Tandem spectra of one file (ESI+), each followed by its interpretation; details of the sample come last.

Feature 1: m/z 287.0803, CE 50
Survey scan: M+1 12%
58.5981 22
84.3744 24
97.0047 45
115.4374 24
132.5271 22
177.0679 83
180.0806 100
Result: Tentative composition C9H21O6P2+. This scan alone may not settle the call. Much of the strong signal is not assigned to this ion. Elutes at 247 s.

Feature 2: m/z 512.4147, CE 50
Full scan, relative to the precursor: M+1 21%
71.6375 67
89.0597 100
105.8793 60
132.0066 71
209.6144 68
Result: Tentative composition C26H58NO8+. This scan alone may not settle the call. Much of the strong signal is not assigned to this ion. Elutes at 246 s.

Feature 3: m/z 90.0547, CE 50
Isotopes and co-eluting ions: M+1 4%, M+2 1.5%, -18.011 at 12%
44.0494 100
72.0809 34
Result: [M+H]+ of C3H7NO2; best candidate, uncertain: Alanine, CC(N)C(=O)O. Likely class: Carboxylic acids and derivatives. Confidence 0.51. Elutes at 247 s.
Assigned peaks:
  44.0494 = C2H6N+ loss of CH2O2
Possible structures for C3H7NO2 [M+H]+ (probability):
  Alanine, CC(N)C(=O)O 0.51
  Sarcosine, CNCC(=O)O 0.13
  other 0.36

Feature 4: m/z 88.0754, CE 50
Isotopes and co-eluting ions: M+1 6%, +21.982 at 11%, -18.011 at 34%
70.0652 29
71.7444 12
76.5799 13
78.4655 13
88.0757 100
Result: Ion formula C4H10NO+; adduct and structure open. This scan alone may not settle the call. Elutes at 247 s.

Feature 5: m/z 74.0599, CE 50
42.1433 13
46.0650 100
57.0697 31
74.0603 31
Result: C3H8NO+; most likely C3H7NO as [M+H]+. No structure assigned. Confidence 0.98. The spectrum may be mixed. Elutes at 247 s.
Assigned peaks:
  46.0650 = C2H8N+ loss of CO
  74.0603 = C3H8NO+ (precursor)
Possible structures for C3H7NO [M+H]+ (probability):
  Dimethylformamide, CN(C)C=O 0.49
  N-Methylacetamide, CNC(C)=O 0.11
  other 0.40

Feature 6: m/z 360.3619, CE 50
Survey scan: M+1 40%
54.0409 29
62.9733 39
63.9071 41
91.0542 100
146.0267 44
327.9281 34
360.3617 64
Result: Tentative composition C25H46N+. Much of the strong signal is not assigned to this ion. Elutes at 248 s.

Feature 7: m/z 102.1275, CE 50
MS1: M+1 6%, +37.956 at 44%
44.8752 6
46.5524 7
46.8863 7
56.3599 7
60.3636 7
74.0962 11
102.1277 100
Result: Ion formula C6H16N+; adduct and structure open. This scan alone may not settle the call. Elutes at 247 s.

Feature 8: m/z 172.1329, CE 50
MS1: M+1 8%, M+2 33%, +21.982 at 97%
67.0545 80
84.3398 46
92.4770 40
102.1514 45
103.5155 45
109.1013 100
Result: Ion formula C9H18NO2+; adduct and structure open. Confidence 1.00. Elutes at 247 s.
Assigned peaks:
  67.0545 = C5H7+
  109.1013 = C8H13+ loss of CH5NO2

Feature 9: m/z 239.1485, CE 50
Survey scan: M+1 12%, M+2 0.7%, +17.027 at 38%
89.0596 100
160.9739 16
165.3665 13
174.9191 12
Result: Tentative composition C10H23O6+. Confidence 0.90. Elutes at 248 s.
Assigned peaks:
  89.0596 = C4H9O2+
Possible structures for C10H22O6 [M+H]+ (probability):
  pentaethylene glycol, OCCOCCOCCOCCOCCO 0.37
  other 0.63

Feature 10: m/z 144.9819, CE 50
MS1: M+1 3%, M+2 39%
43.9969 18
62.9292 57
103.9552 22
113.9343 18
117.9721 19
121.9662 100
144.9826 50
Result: Likely inorganic or metal-containing ion. Confidence 0.80. Elutes at 247 s.

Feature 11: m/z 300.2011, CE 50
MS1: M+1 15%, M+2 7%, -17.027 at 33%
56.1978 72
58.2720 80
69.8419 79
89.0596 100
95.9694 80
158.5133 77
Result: Tentative composition C12H30NO7+. This scan alone may not settle the call. Much of the strong signal is not assigned to this ion. Elutes at 246 s.

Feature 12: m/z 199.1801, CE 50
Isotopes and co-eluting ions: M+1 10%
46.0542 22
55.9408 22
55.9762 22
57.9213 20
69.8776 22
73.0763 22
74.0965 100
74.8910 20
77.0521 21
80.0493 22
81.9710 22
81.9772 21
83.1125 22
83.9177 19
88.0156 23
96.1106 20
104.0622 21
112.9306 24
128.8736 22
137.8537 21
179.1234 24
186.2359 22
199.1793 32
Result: Ion formula C11H23N2O+; adduct and structure open. This scan alone may not settle the call. Much of the strong signal is not assigned to this ion. Elutes at 247 s.

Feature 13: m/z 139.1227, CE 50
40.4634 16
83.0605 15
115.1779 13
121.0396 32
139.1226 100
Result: Ion formula C8H15N2+; adduct and structure open. This scan alone may not settle the call. The spectrum may be mixed. Elutes at 246 s.

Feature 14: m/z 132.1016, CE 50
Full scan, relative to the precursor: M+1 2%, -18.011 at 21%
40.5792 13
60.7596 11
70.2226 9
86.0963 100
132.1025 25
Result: C6H14NO2+; most likely C6H13NO2 as [M+H]+. No structure assigned. Likely class: Carboxylic acids and derivatives. This scan alone may not settle the call. Confidence 0.83. Elutes at 247 s.
Assigned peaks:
  86.0963 = C5H12N+ loss of CH2O2
  132.1025 = C6H14NO2+ (precursor)
Possible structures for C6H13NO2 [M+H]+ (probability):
  Leucine, CC(C)CC(N)C(=O)O 0.27
  Norleucine, CCCCC(N)C(=O)O 0.03
  other 0.70

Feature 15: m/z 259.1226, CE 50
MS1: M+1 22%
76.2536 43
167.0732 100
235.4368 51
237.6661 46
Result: Tentative composition C18H15N2+. This scan alone may not settle the call. Much of the strong signal is not assigned to this ion. Elutes at 248 s.

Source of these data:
MS platform: Thermo Orbitrap Exploris 240
Sample: run type: blank
Study: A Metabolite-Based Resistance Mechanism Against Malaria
